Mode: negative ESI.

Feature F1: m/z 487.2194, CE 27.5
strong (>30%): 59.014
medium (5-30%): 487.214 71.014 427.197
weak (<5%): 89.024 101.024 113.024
Tentative composition C23H35O11-.
Peak assignments: 59.014 C2H3O2-; 71.014 C3H3O2-; 89.024 C3H5O3-; 427.197 C21H31O9- (C2H4O2 lost); 487.214 C23H35O11- (precursor)

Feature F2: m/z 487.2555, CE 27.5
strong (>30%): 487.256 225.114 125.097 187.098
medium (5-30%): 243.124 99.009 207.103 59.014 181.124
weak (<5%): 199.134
Possibly a dimer of the ion at 243.124. Ranked ion formulas (unconfirmed): C24H39O10-, score 0.88. If C24H39O10-: main product ions: 243.124 C12H19O5-, 225.114 C12H17O4-, 207.103 C12H15O3-, 199.134 C11H19O3-, 187.098 C9H15O4-, 181.124 C11H17O2-, 125.097 C8H13O-, 99.009 C4H3O3-, 59.014 C2H3O2-.

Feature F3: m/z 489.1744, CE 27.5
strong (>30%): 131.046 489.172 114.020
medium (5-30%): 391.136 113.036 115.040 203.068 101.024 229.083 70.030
Fragments with one fitting formula: 115.040 C5H7O3-, 114.020 C4H4NO3-, 113.036 C4H5N2O2-, 101.024 C4H5O3-, 70.030 C3H4NO-. Ranked ion formulas (unconfirmed): C20H29N2O12-, score 0.08.

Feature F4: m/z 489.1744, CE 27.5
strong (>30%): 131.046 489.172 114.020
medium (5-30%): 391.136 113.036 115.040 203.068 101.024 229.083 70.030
Fragments with one fitting formula: 115.040 C5H7O3-, 114.020 C4H4NO3-, 113.036 C4H5N2O2-, 101.024 C4H5O3-, 70.030 C3H4NO-. Ranked ion formulas (unconfirmed): C20H29N2O12-, score 0.08.

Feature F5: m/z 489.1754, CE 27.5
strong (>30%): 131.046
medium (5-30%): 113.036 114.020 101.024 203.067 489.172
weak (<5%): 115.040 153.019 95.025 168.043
Fragments with one fitting formula: 114.020 C4H4NO3-, 113.036 C4H5N2O2-, 101.024 C4H5O3-.

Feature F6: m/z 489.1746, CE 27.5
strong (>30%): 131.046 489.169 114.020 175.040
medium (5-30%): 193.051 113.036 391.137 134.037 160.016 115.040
Fragments with one fitting formula: 115.040 C5H7O3-, 114.020 C4H4NO3-, 113.036 C4H5N2O2-. Ranked ion formulas (unconfirmed): C20H29N2O12-, score 0.17.

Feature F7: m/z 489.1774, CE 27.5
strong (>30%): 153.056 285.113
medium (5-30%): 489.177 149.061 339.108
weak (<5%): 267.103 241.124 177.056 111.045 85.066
Tentative composition C25H29O10-.
Peak assignments: 149.061 C9H9O2-; 153.056 C8H9O3-; 177.056 C10H9O3-; 241.124 C16H17O2-; 267.103 C17H15O3-; 285.113 C17H17O4-; 339.108 C16H19O8- (C9H10O2 lost); 489.177 C25H29O10- (precursor)

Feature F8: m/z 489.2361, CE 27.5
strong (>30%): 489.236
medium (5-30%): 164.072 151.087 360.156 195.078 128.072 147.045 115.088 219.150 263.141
Fragments with one fitting formula: 128.072 C6H10NO2-, 115.088 C5H11N2O-. Ranked ion formulas (unconfirmed): C24H33N4O7-, score 0.09.

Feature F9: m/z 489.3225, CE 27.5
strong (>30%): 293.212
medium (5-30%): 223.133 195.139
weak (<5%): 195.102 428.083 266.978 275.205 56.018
Tentative composition C29H45O6-.
Peak assignments: 195.139 C12H19O2-; 293.212 C18H29O3- (C11H16O3 lost)

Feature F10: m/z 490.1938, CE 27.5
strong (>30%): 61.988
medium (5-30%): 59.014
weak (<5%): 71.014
Fragments with one fitting formula: 59.014 C2H3O2-.

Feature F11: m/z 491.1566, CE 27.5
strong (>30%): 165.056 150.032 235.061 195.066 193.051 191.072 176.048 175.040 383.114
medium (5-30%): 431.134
Likely formula C22H24O9 ([M+CH3COO]-, ion C24H27O11-).
Peak assignments: 150.032 C8H6O3-•; 165.056 C9H9O3-; 175.040 C10H7O3-; 176.048 C10H8O3-•; 191.072 C11H11O3-; 193.051 C10H9O4-; 195.066 C10H11O4-; 235.061 C12H11O5-; 383.114 C21H19O7- (C3H8O4 lost); 431.134 C22H23O9- (C2H4O2 lost)

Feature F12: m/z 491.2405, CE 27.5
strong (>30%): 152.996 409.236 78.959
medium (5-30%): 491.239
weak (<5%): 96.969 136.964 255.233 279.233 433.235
Ranked ion formulas (unconfirmed): C23H40O9P-, score 0.68. Top candidate: [M-H]- of C23H41O9P. If C23H40O9P-: peaks explained: 409.236 C19H38O7P-, 152.996 C3H6O5P-, 78.959 O3P-.

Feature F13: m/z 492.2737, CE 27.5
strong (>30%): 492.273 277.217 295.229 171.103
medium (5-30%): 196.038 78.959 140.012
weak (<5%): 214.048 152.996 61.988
Ranked ion formulas (unconfirmed): C23H43NO8P-, score 0.85. Top candidate: [M-H]- of C23H44NO8P. If C23H43NO8P-: fragment formulas: 295.229 C18H31O3-, 277.217 C18H29O2-, 214.048 C5H13NO6P-, 196.038 C5H11NO5P-, 171.103 C9H15O3-, 140.012 C2H7NO4P-, 78.959 O3P-.

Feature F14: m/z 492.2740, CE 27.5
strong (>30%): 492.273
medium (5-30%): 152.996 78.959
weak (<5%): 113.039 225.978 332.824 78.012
Tentative composition C23H43NO8P-. Likely class: Glycerophospholipids.
Peak assignments: 78.959 O3P-; 152.996 C3H6O5P-; 492.273 C23H43NO8P- (precursor)
Possible structures for C23H44NO8P [M-H]- (probability): CCCCCCC=CCCCCCCCC(=O)NCCOP(=O)(O)OCC(O)COC(C)=O 26%; CCCCCC=CCCCCCCCC(=O)NCCOP(=O)(O)OCC(O)COC(=O)CC 9%; CCCCC=CCCCCCCCC(=O)NCCOP(=O)(O)OCC(O)COC(=O)CCC 9%; CCCC=CCCCCCCCC(=O)NCCOP(=O)(O)OCC(O)COC(=O)CCCC 5%; CCCCCCC=CCCCCCCCC(=O)OCC(O)COP(=O)(O)OCCNC(C)=O 5%; other 46%

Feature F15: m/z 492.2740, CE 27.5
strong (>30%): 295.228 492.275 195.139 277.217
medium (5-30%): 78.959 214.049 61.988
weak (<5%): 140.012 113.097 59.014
A weak lead: LPE 18:2;O, C23H44NO8P, [M-H]-.
Peak assignments: 78.959 O3P-; 113.097 C7H13O-; 140.012 C2H7NO4P-; 195.139 C12H19O2-; 214.049 C5H13NO6P-; 277.217 C18H29O2-; 295.228 C18H31O3- (C5H12NO5P lost); 492.275 C23H43NO8P- (precursor)

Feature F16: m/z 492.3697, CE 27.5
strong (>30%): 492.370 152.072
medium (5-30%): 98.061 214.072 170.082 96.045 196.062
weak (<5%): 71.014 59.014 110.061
Likely formula C29H51NO5 ([M-H]-, ion C29H50NO5-).
Peak assignments: 59.014 C2H3O2-; 71.014 C3H3O2-; 96.045 C5H6NO-; 98.061 C5H8NO-; 110.061 C6H8NO-; 152.072 C8H10NO2-; 170.082 C8H12NO3-; 196.062 C9H10NO4-; 214.072 C9H12NO5-; 492.370 C29H50NO5- (precursor)

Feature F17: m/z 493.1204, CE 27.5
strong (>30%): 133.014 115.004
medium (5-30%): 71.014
Ranked ion formulas (unconfirmed): C19H25O15-, score 0.84; C20H29O10S2-, score 0.13. If C19H25O15-: main product ions: 133.014 C4H5O5-, 115.004 C4H3O4-, 71.014 C3H3O2-.

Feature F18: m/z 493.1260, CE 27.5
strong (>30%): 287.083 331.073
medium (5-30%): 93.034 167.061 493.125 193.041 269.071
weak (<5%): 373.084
Tentative composition C25H21N2O9-.
Peak assignments: 93.034 C6H5O-; 167.061 C11H7N2-; 287.083 C18H11N2O2-; 331.073 C19H11N2O4- (C6H10O5 lost); 493.125 C25H21N2O9- (precursor)

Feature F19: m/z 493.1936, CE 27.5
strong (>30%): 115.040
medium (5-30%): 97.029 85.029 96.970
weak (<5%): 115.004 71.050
Tentative composition C21H33O13-.
Peak assignments: 85.029 C4H5O2-; 97.029 C5H5O2-; 115.004 C4H3O4-; 115.040 C5H7O3-

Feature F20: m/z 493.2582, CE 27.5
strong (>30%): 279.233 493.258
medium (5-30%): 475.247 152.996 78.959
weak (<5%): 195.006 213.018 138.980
Likely formula C23H43O9P ([M-H]-, ion C23H42O9P-).
Peak assignments: 78.959 O3P-; 152.996 C3H6O5P-; 195.006 C5H8O6P-; 213.018 C5H10O7P-; 279.233 C18H31O2-; 475.247 C23H40O8P- (H2O lost); 493.258 C23H42O9P- (precursor)
Possible structures for C23H43O9P [M-H]- (probability): CCCCCC=CCC=CCCCCCCCC(=O)OCC(O)COP(=O)(O)OCC(O)O (in silico) 14%; CCCCCC=CCC=CCCCCCCCC(=O)OC(C(O)CO)C(O)COP(=O)(O)O (in silico) 4%; other 82%

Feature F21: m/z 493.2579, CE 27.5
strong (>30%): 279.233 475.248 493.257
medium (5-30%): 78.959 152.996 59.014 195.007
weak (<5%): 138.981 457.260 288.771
Likely formula C23H43O9P ([M-H]-, ion C23H42O9P-).
Peak assignments: 59.014 C2H3O2-; 78.959 O3P-; 152.996 C3H6O5P-; 195.007 C5H8O6P-; 279.233 C18H31O2-; 475.248 C23H40O8P- (H2O lost); 493.257 C23H42O9P- (precursor)
Possible structures for C23H43O9P [M-H]- (probability): CCCCCC=CCC=CCCCCCCCC(=O)OCC(O)COP(=O)(O)OCC(O)O (in silico) 14%; CCCCCC=CCC=CCCCCCCCC(=O)OC(C(O)CO)C(O)COP(=O)(O)O (in silico) 4%; other 82%

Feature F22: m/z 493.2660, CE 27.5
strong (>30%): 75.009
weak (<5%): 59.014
Tentative composition C23H41O11-. Likely class: Prenol lipids.
Peak assignments: 75.009 C2H3O3-

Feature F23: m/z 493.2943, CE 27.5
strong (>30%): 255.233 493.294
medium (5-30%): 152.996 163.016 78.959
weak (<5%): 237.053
Likely the lipid PA 21:0 (C24H47O8P, [M-H]-).
Peak assignments: 78.959 O3P-; 152.996 C3H6O5P-; 163.016 C5H8O4P-; 255.233 C16H31O2-; 493.294 C24H46O8P- (precursor)

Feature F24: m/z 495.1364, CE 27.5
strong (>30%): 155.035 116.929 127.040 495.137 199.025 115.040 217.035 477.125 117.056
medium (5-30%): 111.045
Precursor loses H2O to 477.125. Fragments with one fitting formula: 127.040 C6H7O3-, 117.056 C5H9O3-, 115.040 C5H7O3-, 111.045 C6H7O2-.

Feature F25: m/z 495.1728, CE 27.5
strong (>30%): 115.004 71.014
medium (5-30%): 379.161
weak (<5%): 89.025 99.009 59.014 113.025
Ranked ion formulas (unconfirmed): C20H31O14-, score 0.80; C21H27N4O10-, score 0.09. If C20H31O14-: peaks explained: 379.161 C16H27O10-, 115.004 C4H3O4-, 89.025 C3H5O3-, 71.014 C3H3O2-.

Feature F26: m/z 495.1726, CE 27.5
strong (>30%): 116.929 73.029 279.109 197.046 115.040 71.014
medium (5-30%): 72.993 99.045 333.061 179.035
Tentative composition C20H31O14-.
Peak assignments: 71.014 C3H3O2-; 72.993 C2HO3-; 73.029 C3H5O2-; 99.045 C5H7O2-; 115.040 C5H7O3-; 179.035 C9H7O4-; 197.046 C9H9O5-; 279.109 C11H19O8-

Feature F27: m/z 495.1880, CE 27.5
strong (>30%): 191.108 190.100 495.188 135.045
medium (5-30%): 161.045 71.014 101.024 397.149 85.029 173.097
Tentative composition C24H31O11-.
Peak assignments: 71.014 C3H3O2-; 85.029 C4H5O2-; 101.024 C4H5O3-; 135.045 C8H7O2-; 161.045 C6H9O5-; 173.097 C12H13O-; 190.100 C12H14O2-•; 191.108 C12H15O2-; 495.188 C24H31O11- (precursor)

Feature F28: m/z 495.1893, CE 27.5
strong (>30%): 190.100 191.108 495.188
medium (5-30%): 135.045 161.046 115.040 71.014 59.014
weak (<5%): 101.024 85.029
Tentative composition C24H31O11-.
Peak assignments: 59.014 C2H3O2-; 71.014 C3H3O2-; 101.024 C4H5O3-; 115.040 C5H7O3-; 135.045 C8H7O2-; 161.046 C6H9O5-; 190.100 C12H14O2-•; 191.108 C12H15O2-; 495.188 C24H31O11- (precursor)

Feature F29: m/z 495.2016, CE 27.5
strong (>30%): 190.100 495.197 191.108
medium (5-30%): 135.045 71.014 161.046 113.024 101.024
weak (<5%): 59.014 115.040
Ranked ion formulas (unconfirmed): C28H31O8-, score 0.84; C20H35N2O10S-, score 0.10. Top candidate: [M-H]- of C28H32O8. If C28H31O8-: peaks explained: 191.108 C12H15O2-, 161.046 C6H9O5-, 135.045 C8H7O2-, 115.040 C5H7O3-, 113.024 C5H5O3-, 101.024 C4H5O3-, 71.014 C3H3O2-, 59.014 C2H3O2-.

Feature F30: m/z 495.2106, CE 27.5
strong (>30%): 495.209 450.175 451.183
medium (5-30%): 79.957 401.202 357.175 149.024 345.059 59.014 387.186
Fragments with one fitting formula: 59.014 C2H3O2-.

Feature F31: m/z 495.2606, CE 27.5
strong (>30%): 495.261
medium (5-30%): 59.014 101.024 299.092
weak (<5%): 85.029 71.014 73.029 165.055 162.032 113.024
Tentative composition C26H39O9-.
Peak assignments: 59.014 C2H3O2-; 71.014 C3H3O2-; 73.029 C3H5O2-; 85.029 C4H5O2-; 101.024 C4H5O3-; 113.024 C5H5O3-; 162.032 C9H6O3-•; 165.055 C9H9O3-; 495.261 C26H39O9- (precursor)

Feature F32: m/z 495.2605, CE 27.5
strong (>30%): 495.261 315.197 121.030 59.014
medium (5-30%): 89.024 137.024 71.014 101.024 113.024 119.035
Likely formula C26H40O9 ([M-H]-, ion C26H39O9-).
Peak assignments: 59.014 C2H3O2-; 71.014 C3H3O2-; 89.024 C3H5O3-; 101.024 C4H5O3-; 113.024 C5H5O3-; 119.035 C4H7O4-; 121.030 C7H5O2-; 137.024 C7H5O3-; 315.197 C20H27O3- (C6H12O6 lost); 495.261 C26H39O9- (precursor)

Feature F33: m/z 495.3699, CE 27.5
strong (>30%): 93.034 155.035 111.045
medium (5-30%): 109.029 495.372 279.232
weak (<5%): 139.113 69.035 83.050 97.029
Fragments with one fitting formula: 111.045 C6H7O2-, 109.029 C6H5O2-, 93.034 C6H5O-. Often a marker: 93.034 (phenolate); isomers are possible.

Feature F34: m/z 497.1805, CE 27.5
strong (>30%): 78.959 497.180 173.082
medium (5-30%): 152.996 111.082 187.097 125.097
Ranked ion formulas (unconfirmed): C20H34O12P-, score 0.56. If C20H34O12P-: main product ions: 187.097 C9H15O4-, 173.082 C8H13O4-, 152.996 C3H6O5P-, 125.097 C8H13O-, 111.082 C7H11O-, 78.959 O3P-.

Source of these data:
Source given for the study: Coptis chinensis
Instrument: Q Exactive
Dataset: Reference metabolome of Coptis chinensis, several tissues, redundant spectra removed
